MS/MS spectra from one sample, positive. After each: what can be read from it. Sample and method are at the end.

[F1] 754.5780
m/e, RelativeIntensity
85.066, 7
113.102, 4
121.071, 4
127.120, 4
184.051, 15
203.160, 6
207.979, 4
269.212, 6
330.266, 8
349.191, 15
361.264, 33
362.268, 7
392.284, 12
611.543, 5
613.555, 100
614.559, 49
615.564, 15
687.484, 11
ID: Ion formula probably C43H81NO7P+. It comes off at 8.9 min.

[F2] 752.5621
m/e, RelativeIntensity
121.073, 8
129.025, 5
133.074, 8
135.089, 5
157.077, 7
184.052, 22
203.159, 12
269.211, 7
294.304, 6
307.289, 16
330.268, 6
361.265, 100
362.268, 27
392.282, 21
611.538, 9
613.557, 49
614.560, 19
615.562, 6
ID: Tentatively the lipid PE O-38:5 (C43H78NO7P, [M+H]+). A better scan would help confirm this. It comes off at 8.3 min.

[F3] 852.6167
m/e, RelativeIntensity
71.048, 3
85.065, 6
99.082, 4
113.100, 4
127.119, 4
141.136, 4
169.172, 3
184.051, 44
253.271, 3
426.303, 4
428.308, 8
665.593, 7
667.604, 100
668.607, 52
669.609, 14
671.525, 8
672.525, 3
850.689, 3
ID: Ion formula probably C48H87NO9P+. It comes off at 8.4 min.

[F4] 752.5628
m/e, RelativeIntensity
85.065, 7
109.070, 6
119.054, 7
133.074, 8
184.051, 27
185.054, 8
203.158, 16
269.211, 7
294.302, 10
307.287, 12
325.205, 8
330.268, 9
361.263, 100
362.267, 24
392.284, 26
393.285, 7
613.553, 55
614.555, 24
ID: Ion formula probably C43H79NO7P+. A better scan would help confirm this. It comes off at 8.4 min.

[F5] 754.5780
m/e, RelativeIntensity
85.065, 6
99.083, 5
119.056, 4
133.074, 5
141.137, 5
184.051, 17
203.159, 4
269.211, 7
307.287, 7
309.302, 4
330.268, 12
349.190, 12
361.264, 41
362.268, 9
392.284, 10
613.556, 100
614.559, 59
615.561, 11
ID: Losses from the precursor: C2H8NO4P to 613.556. Ion formula probably C43H81NO7P+. It comes off at 8.8 min.

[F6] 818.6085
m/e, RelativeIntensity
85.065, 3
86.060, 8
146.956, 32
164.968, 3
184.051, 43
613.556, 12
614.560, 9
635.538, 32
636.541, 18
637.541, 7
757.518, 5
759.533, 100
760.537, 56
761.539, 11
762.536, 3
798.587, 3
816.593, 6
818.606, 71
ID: Losses from the precursor: C3H9N to 759.533. By mass alone: 86.060 C4H8NO+. It comes off at 8.8 min.

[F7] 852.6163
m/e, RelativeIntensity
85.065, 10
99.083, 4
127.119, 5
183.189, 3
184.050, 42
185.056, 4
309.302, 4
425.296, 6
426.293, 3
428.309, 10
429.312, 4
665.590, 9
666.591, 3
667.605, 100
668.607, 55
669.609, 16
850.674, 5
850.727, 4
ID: Ion formula probably C48H87NO9P+. It comes off at 8.3 min.

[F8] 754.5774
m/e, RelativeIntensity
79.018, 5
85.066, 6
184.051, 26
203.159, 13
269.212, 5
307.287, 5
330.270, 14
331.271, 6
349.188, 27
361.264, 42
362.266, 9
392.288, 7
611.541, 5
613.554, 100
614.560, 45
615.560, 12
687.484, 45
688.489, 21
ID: Ion formula probably C43H81NO7P+. It comes off at 9.0 min.

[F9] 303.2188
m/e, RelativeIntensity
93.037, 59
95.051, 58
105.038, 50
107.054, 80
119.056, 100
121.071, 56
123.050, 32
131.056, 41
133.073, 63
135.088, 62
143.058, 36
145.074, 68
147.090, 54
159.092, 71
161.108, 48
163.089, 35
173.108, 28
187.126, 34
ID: By mass alone: 173.108 C11H13N2+, 159.092 C10H11N2+. Often a marker: 159.092 (tryptophan immonium); isomers are possible. It comes off at 8.2 min.

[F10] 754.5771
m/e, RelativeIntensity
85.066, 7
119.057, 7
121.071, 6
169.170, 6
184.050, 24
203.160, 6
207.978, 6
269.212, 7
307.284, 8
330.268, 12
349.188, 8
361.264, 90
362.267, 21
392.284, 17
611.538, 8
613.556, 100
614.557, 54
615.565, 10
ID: Losses from the precursor: C2H8NO4P to 613.556. Ion formula probably C43H81NO7P+. It comes off at 8.5 min.

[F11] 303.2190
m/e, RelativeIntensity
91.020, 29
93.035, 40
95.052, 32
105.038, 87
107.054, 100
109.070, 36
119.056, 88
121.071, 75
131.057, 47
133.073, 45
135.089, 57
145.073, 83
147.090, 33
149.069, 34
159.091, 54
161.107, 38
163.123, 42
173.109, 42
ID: By mass alone: 163.123 C10H15N2+, 159.091 C10H11N2+. Often a marker: 159.091 (tryptophan immonium); isomers are possible. It comes off at 8.1 min.

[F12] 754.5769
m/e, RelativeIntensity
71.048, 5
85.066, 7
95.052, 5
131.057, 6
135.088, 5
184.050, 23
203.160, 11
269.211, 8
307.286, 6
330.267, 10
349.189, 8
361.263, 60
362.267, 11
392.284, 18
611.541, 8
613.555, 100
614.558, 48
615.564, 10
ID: Losses from the precursor: C2H8NO4P to 613.555. Ion formula probably C43H81NO7P+. It comes off at 8.5 min.

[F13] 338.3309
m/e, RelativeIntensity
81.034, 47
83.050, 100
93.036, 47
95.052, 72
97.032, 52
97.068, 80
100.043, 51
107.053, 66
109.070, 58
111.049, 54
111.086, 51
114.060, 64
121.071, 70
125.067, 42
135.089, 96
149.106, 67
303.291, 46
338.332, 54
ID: By mass alone: 83.050 C5H7O+, 81.034 C5H5O+. It comes off at 8.7 min.

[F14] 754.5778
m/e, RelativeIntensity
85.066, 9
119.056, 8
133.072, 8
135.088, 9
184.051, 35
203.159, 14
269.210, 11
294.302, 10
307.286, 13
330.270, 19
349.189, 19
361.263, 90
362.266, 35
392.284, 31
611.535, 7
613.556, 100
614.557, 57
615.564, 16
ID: Losses from the precursor: C2H8NO4P to 613.556. Ion formula probably C43H81NO7P+. It comes off at 8.4 min.

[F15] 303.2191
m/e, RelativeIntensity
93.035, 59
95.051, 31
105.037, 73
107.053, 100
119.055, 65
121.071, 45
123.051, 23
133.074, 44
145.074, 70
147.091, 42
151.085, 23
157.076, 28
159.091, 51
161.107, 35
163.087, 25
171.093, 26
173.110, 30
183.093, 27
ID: By mass alone: 161.107 C10H13N2+, 159.091 C10H11N2+, 157.076 C10H9N2+. Often a marker: 159.091 (tryptophan immonium); isomers are possible. It comes off at 8.9 min.

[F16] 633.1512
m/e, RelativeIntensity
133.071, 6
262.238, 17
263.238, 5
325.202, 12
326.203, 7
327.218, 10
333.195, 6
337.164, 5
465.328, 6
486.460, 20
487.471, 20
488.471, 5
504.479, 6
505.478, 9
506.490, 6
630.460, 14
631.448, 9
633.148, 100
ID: No annotation. It comes off at 8.6 min.

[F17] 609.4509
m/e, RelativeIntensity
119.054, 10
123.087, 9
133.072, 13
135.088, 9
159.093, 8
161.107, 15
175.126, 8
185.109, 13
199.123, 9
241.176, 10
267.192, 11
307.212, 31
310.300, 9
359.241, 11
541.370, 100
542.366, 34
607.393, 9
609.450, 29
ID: By mass alone: 161.107 C10H13N2+. It comes off at 8.0 min.

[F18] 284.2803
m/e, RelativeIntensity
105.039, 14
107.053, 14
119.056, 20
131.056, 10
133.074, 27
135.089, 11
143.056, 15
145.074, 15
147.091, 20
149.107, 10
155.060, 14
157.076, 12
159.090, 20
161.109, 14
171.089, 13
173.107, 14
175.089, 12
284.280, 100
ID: No confident match or formula. It comes off at 8.0 min.

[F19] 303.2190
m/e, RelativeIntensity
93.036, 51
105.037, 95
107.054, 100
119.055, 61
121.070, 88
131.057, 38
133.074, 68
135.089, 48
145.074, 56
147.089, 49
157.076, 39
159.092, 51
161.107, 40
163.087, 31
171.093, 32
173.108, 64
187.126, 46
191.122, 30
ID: By mass alone: 161.107 C10H13N2+, 159.092 C10H11N2+, 157.076 C10H9N2+. Often a marker: 159.092 (tryptophan immonium); isomers are possible. It comes off at 8.2 min.

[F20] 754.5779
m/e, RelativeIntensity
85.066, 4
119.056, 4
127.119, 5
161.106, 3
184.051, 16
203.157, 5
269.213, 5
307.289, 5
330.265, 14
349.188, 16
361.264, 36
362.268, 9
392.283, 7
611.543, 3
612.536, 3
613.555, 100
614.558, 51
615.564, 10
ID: Losses from the precursor: C2H8NO4P to 613.555. Ion formula probably C43H81NO7P+. It comes off at 8.9 min.

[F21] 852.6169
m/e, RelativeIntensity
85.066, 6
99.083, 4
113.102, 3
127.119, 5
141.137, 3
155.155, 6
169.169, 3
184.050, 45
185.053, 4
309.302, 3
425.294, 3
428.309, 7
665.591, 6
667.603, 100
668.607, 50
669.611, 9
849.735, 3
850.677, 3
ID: Ion formula probably C48H87NO9P+. It comes off at 8.4 min.

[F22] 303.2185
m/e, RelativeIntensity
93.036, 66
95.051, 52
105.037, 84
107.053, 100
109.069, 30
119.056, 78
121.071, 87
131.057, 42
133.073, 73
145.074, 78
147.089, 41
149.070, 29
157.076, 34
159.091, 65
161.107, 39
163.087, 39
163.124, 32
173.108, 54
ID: By mass alone: 173.108 C11H13N2+, 161.107 C10H13N2+, 159.091 C10H11N2+. Often a marker: 159.091 (tryptophan immonium); isomers are possible. It comes off at 8.2 min.

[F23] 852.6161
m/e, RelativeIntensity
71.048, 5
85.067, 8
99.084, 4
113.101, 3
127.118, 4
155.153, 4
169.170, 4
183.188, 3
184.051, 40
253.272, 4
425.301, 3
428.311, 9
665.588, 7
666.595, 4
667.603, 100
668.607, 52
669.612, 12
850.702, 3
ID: Ion formula probably C48H87NO9P+. It comes off at 8.4 min.

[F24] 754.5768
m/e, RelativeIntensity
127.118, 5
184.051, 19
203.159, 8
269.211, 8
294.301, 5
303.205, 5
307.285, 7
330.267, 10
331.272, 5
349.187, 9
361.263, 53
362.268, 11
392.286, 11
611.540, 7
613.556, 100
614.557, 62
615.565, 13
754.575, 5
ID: Losses from the precursor: C2H8NO4P to 613.556. Ion formula probably C43H81NO7P+. It comes off at 8.5 min.

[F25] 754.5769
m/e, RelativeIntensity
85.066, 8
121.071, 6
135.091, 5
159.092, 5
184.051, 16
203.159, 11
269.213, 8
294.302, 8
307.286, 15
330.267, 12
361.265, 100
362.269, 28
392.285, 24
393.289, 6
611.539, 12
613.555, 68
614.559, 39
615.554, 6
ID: Losses from the precursor: C2H8NO4P to 613.555. Ion formula probably C43H81NO7P+. It comes off at 8.4 min.

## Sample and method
Source: Sarcophyton glaucum
Mass spectrometer: maXis
Run details: method: C18 reverse phase, ESI positive, maXis; latitude and longitude as deposited: 7.70 N, 134.56 E; material: soft coral tissue, dried; extract: dichloromethane-methanol (1:1); genotype: clade F
Dataset: Sarcophyton coral samples from Palau
Keywords: coral
